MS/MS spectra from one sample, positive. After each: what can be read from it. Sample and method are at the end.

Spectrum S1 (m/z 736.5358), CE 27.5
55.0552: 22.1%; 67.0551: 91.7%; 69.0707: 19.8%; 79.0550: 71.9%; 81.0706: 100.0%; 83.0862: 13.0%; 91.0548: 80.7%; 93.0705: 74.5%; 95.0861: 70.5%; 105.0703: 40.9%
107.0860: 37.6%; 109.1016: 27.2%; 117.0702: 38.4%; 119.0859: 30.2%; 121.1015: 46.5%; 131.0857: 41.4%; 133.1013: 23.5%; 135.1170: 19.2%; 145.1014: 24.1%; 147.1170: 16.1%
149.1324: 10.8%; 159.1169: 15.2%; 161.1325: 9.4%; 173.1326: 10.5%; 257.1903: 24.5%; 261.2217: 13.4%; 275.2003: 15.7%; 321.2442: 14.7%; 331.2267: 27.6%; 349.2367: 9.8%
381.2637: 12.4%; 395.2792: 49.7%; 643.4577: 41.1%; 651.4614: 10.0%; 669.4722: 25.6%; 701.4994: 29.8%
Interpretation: Ion formula probably C42H74NO9+.
Peaks: 701.4994 = C42H69O8+ loss of H2O + NH3; 669.4722 = C41H65O7+ loss of CH9NO2; 643.4577 = C39H63O7+ loss of C3H11NO2; 395.2792 = C23H39O5+; 381.2637 = C22H37O5+; 331.2267 = C21H31O3+; 321.2442 = C20H33O3+; 261.2217 = C18H29O+; 257.1903 = C18H25O+; 173.1326 = C13H17+; 161.1325 = C12H17+; 159.1169 = C12H15+; 149.1324 = C11H17+; 147.1170 = C11H15+; 145.1014 = C11H13+; 135.1170 = C10H15+; 133.1013 = C10H13+; 131.0857 = C10H11+; 121.1015 = C9H13+; 119.0859 = C9H11+; 117.0702 = C9H9+; 109.1016 = C8H13+; 107.0860 = C8H11+; 105.0703 = C8H9+; 95.0861 = C7H11+; 93.0705 = C7H9+; 91.0548 = C7H7+; 83.0862 = C6H11+; 81.0706 = C6H9+; 79.0550 = C6H7+; 69.0707 = C5H9+; 67.0551 = C5H7+; 55.0552 = C4H7+

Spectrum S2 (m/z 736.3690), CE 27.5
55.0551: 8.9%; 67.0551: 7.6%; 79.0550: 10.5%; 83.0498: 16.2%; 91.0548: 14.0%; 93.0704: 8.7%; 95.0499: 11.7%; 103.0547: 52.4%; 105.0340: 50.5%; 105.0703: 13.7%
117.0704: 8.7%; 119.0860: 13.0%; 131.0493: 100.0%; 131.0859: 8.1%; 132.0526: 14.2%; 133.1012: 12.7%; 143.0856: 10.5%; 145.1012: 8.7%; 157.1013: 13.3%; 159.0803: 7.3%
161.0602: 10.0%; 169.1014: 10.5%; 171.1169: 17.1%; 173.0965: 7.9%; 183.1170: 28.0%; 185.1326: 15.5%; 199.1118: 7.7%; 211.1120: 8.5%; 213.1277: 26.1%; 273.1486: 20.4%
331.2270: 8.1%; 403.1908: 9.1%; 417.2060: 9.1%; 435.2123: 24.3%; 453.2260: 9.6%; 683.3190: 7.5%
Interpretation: Fragments with one fitting formula: 171.1169 C13H15+, 169.1014 C13H13+, 157.1013 C12H13+, 145.1012 C11H13+, 143.0856 C11H11+, 133.1012 C10H13+, 131.0859 C10H11+, 119.0860 C9H11+, 117.0704 C9H9+, 105.0703 C8H9+, 103.0547 C8H7+, 95.0499 C6H7O+, 93.0704 C7H9+, 91.0548 C7H7+, 83.0498 C5H7O+, 79.0550 C6H7+. Formula candidates: C41H54NO11+ (score 0.48, explains 96%).

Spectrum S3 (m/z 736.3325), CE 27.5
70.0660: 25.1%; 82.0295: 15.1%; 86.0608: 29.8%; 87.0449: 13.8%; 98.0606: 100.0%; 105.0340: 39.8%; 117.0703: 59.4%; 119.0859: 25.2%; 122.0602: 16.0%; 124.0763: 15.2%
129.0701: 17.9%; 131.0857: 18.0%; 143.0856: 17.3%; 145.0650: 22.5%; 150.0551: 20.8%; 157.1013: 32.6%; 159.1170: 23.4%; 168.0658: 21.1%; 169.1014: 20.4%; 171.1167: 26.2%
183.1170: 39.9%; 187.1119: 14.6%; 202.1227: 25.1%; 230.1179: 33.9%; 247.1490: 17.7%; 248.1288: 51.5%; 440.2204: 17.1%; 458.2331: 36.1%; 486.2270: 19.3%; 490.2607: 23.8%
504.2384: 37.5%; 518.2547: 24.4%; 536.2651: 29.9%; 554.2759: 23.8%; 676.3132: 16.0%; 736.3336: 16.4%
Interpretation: Ion formula probably C40H50NO12+.
Peaks: 736.3336 = C40H50NO12+ (precursor); 676.3132 = C38H46NO10+ loss of C2H4O2; 554.2759 = C31H40NO8+; 536.2651 = C31H38NO7+; 518.2547 = C31H36NO6+; 504.2384 = C30H34NO6+; 490.2607 = C30H36NO5+; 486.2270 = C27H34O8+•; 458.2331 = C29H32NO4+; 440.2204 = C26H32O6+•; 248.1288 = C14H18NO3+; 247.1490 = C19H19+; 230.1179 = C14H16NO2+; 202.1227 = C13H16NO+; 187.1119 = C13H15O+; 183.1170 = C14H15+; 171.1167 = C13H15+; 169.1014 = C13H13+; 168.0658 = C8H10NO3+; 159.1170 = C12H15+; 157.1013 = C12H13+; 150.0551 = C8H8NO2+; 145.0650 = C10H9O+; 143.0856 = C11H11+; 131.0857 = C10H11+; 129.0701 = C10H9+; 119.0859 = C9H11+; 117.0703 = C9H9+; 105.0340 = C7H5O+; 87.0449 = C4H7O2+

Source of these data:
Study organism: Melia azedarach
Acquired on: Q Exactive
Title: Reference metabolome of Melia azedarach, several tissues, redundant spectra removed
